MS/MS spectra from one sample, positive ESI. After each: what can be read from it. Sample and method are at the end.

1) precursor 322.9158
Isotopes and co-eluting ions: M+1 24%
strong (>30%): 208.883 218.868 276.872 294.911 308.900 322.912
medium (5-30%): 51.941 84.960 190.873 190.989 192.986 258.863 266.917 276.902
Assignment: Reads as inorganic or metal-containing ion. (p = 0.80). Retention time: 1.1 min. Energy setting: 40.

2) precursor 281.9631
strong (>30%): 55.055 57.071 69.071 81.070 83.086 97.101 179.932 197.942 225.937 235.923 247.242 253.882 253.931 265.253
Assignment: Mass differences fit C2H4 to 253.931, C2H6O to 235.923. By mass alone: 81.070 C6H9+, 69.071 C5H9+, 57.071 C4H9+, 55.055 C4H7+. Formula: undetermined. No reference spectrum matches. The spectrum may be mixed. Retention time: 1.1 min. Energy setting: 40.

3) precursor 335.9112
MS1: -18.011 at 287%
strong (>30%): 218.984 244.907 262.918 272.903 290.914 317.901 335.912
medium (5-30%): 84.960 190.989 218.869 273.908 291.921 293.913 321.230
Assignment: Reads as inorganic or metal-containing ion. (p = 0.80). Retention time: 1.1 min. Energy setting: 40.

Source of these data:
Source: Triticum aestivum
MS platform: Thermo Q Exactive HF-X Orbitrap
Sample: material: grain; method: positive polarity, C18; strain: Zhengmai 7698; extract: 80% methanol; chromatography: Reversed phase; Thermo Hypersil GOLD C18 (100 x 2.1mm, 1.9um); cultivar: ZM7698
Project: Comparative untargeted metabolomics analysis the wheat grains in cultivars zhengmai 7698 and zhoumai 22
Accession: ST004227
